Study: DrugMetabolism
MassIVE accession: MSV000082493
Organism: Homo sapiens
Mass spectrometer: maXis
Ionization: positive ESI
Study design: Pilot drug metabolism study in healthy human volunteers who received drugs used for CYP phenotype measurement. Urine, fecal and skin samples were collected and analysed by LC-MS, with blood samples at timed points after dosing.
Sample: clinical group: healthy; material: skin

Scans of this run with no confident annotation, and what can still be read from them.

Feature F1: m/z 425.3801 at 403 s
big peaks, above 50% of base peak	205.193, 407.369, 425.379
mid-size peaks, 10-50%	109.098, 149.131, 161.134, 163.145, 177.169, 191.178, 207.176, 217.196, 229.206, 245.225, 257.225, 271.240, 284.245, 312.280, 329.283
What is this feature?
Tentative composition C30H49O+.
Structure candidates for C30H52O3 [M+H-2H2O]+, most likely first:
Protopanaxadiol, CC(C)=CCCC(C)(O)C1CCC2(C)C1C(O)CC1C3(C)CCC(O)C(C)(C)C3CCC12C 0.30
not listed 0.70
Peaks:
425.379 C30H49O+ precursor
407.369 C30H47+ (H2O lost)
329.283 C23H37O+ (C7H12 lost)
271.240 C20H31+
257.225 C19H29+
245.225 C18H29+
217.196 C16H25+
205.193 C15H25+
191.178 C14H23+
149.131 C11H17+

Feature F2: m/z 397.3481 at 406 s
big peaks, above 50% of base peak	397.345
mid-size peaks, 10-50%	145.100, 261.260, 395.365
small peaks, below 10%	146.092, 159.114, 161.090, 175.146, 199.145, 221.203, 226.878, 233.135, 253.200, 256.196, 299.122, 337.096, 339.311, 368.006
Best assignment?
Tentative composition C28H45O+. A better scan would help confirm this.

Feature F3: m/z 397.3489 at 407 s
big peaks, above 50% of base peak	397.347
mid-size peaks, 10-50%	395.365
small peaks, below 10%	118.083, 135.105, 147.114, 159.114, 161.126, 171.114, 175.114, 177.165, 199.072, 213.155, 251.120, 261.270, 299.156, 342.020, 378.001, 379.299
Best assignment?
Tentative composition C28H45O+. A better scan would help confirm this.

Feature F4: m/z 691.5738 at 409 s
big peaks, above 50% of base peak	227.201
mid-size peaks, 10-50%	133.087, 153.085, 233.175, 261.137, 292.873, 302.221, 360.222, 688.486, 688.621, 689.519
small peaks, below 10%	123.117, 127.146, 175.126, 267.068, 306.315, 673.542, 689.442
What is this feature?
Small ions: 127.146 C9H19+, 123.117 C9H15+. No confident formula. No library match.

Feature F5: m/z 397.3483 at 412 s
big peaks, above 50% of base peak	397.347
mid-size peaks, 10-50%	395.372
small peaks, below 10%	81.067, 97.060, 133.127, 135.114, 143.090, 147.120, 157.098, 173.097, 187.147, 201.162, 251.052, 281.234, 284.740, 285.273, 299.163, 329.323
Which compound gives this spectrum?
Ion formula C28H45O+; adduct and structure open. A better scan would help confirm this.

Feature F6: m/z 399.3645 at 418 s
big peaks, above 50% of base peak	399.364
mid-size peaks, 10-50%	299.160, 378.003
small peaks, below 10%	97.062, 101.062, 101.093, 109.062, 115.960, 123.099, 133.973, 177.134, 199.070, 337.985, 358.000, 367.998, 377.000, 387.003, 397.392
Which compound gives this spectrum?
Tentative composition C28H47O+. A better scan would help confirm this.

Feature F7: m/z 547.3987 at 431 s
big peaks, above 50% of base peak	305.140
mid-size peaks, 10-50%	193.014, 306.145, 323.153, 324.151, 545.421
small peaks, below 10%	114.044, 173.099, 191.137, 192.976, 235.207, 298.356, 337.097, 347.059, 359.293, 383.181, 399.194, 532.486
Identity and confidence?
[M+H]+ of C33H54O6; a weak lead is Tris(2-ethylhexyl)trimellitate, CCCCC(CC)COC(=O)c1ccc(C(=O)OCC(CC)CCCC)c(C(=O)OCC(CC)CCCC)c1 or something close to it.
Structure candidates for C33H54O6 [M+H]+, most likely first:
Tris(2-ethylhexyl)trimellitate, CCCCC(CC)COC(=O)c1ccc(C(=O)OCC(CC)CCCC)c(C(=O)OCC(CC)CCCC)c1 0.36
trioctyl benzene-1,2,4-tricarboxylate, CCCCCCCCOC(=O)c1ccc(C(=O)OCCCCCCCC)c(C(=O)OCCCCCCCC)c1 0.20
CCCCCC(C)COC(=O)c1ccc(C(=O)OCCC(C)CCCC)c(C(=O)OCCCCC(C)CC)c1 0.04
trioctan-2-yl benzene-1,2,4-tricarboxylate, CCCCCCC(C)OC(=O)c1ccc(C(=O)OC(C)CCCCCC)c(C(=O)OC(C)CCCCCC)c1 0.03
not listed 0.37
Peaks:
359.293 C24H39O2+
305.140 C17H21O5+
235.207 C16H27O+
193.014 C9H5O5+

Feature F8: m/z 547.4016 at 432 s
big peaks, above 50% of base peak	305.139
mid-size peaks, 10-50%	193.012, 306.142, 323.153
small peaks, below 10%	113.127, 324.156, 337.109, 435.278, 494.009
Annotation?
[M+H]+ of C33H54O6; a weak lead is Tris(2-ethylhexyl)trimellitate, CCCCC(CC)COC(=O)c1ccc(C(=O)OCC(CC)CCCC)c(C(=O)OCC(CC)CCCC)c1 or something close to it. A better scan would help confirm this.
Structure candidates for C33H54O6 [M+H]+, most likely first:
Tris(2-ethylhexyl)trimellitate, CCCCC(CC)COC(=O)c1ccc(C(=O)OCC(CC)CCCC)c(C(=O)OCC(CC)CCCC)c1 0.34
trioctyl benzene-1,2,4-tricarboxylate, CCCCCCCCOC(=O)c1ccc(C(=O)OCCCCCCCC)c(C(=O)OCCCCCCCC)c1 0.15
CCCCCC(C)COC(=O)c1ccc(C(=O)OCCC(C)CCCC)c(C(=O)OCCCCC(C)CC)c1 0.04
tris(2-methylheptyl) benzene-1,2,4-tricarboxylate, CCCCCC(C)COC(=O)c1ccc(C(=O)OCC(C)CCCCC)c(C(=O)OCC(C)CCCCC)c1 0.04
not listed 0.43
Peaks:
305.139 C17H21O5+
193.012 C9H5O5+

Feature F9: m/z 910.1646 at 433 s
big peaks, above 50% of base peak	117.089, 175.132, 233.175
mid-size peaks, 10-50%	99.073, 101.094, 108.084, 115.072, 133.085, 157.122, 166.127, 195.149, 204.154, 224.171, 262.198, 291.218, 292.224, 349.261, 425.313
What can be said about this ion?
No confident formula. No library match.

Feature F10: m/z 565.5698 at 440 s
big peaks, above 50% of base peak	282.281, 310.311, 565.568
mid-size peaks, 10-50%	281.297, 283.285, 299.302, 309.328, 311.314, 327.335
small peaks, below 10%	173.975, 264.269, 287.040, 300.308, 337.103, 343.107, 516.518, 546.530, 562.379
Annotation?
[M+H]+ of C36H72N2O2; probably N-[2-(hexadecanoylamino)ethyl]octadecanamide, CCCCCCCCCCCCCCCCCC(=O)NCCNC(=O)CCCCCCCCCCCCCCC or a near isomer.
Structure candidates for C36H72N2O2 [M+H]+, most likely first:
N-[2-(hexadecanoylamino)ethyl]octadecanamide, CCCCCCCCCCCCCCCCCC(=O)NCCNC(=O)CCCCCCCCCCCCCCC 0.71
not listed 0.29
Peaks:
565.568 C36H73N2O2+ precursor
327.335 C20H43N2O+
310.311 C20H40NO+
309.328 C20H41N2+
299.302 C18H39N2O+
282.281 C18H36NO+
264.269 C18H34N+

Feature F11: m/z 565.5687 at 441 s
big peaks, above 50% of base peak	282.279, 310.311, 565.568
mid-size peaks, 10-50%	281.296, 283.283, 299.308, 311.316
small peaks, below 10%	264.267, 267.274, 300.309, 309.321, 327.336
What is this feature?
[M+H]+ of C36H72N2O2; probably N-[2-(hexadecanoylamino)ethyl]octadecanamide, CCCCCCCCCCCCCCCCCC(=O)NCCNC(=O)CCCCCCCCCCCCCCC or a near isomer.
Structure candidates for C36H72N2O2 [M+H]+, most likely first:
N-[2-(hexadecanoylamino)ethyl]octadecanamide, CCCCCCCCCCCCCCCCCC(=O)NCCNC(=O)CCCCCCCCCCCCCCC 0.72
not listed 0.28
Peaks:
565.568 C36H73N2O2+ precursor
327.336 C20H43N2O+
310.311 C20H40NO+
282.279 C18H36NO+
281.296 C18H37N2+
264.267 C18H34N+

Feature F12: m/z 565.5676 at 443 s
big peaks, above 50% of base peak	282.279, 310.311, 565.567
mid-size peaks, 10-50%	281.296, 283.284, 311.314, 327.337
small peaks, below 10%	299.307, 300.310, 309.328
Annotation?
[M+H]+ of C36H72N2O2; probably N-[2-(hexadecanoylamino)ethyl]octadecanamide, CCCCCCCCCCCCCCCCCC(=O)NCCNC(=O)CCCCCCCCCCCCCCC or a near isomer. Class: Fatty Acyls.
Structure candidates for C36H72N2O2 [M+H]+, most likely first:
N-[2-(hexadecanoylamino)ethyl]octadecanamide, CCCCCCCCCCCCCCCCCC(=O)NCCNC(=O)CCCCCCCCCCCCCCC 0.73
not listed 0.27
Peaks:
565.567 C36H73N2O2+ precursor
327.337 C20H43N2O+
310.311 C20H40NO+
299.307 C18H39N2O+
282.279 C18H36NO+
281.296 C18H37N2+

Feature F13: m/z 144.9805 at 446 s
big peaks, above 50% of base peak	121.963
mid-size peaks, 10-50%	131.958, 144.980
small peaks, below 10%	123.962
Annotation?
Likely inorganic or metal-containing ion. A better scan would help confirm this.

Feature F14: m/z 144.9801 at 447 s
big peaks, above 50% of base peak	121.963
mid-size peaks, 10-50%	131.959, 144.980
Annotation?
Likely inorganic or metal-containing ion. A better scan would help confirm this.

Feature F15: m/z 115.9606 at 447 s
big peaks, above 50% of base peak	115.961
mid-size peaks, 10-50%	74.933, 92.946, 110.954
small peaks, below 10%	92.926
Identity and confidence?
Likely inorganic or metal-containing ion.

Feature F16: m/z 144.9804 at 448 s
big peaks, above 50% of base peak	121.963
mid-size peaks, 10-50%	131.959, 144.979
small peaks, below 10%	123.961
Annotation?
Likely inorganic or metal-containing ion. A better scan would help confirm this.

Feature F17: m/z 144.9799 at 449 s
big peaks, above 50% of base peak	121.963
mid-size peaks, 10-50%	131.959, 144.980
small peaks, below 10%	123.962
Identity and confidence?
Likely inorganic or metal-containing ion. A better scan would help confirm this.

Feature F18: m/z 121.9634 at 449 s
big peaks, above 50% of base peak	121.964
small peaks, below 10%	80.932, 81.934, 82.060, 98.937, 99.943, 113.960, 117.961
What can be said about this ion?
Likely inorganic or metal-containing ion. A better scan would help confirm this.

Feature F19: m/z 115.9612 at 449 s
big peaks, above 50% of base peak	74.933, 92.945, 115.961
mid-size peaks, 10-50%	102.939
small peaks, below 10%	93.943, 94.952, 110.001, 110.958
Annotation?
Likely inorganic or metal-containing ion.

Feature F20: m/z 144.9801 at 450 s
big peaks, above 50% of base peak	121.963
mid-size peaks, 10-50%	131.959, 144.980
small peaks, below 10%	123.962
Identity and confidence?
Likely inorganic or metal-containing ion. A better scan would help confirm this.

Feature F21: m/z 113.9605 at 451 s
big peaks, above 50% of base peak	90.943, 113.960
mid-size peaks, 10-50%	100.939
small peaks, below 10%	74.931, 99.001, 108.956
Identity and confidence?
Likely inorganic or metal-containing ion.

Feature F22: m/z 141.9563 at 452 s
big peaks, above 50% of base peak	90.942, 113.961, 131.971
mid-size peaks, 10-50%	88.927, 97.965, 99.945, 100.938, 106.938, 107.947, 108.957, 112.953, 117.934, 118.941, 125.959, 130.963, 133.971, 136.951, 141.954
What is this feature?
Likely inorganic or metal-containing ion.

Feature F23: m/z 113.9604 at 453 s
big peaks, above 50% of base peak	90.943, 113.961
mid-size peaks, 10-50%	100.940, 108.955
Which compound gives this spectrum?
Likely inorganic or metal-containing ion.

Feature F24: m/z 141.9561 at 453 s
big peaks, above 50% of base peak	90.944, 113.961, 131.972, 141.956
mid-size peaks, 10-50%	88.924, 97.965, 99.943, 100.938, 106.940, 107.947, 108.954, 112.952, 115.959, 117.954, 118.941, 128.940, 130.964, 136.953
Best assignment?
Likely inorganic or metal-containing ion.

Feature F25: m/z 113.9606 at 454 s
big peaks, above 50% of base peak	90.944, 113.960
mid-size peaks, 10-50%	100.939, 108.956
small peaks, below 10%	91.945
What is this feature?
Likely inorganic or metal-containing ion.
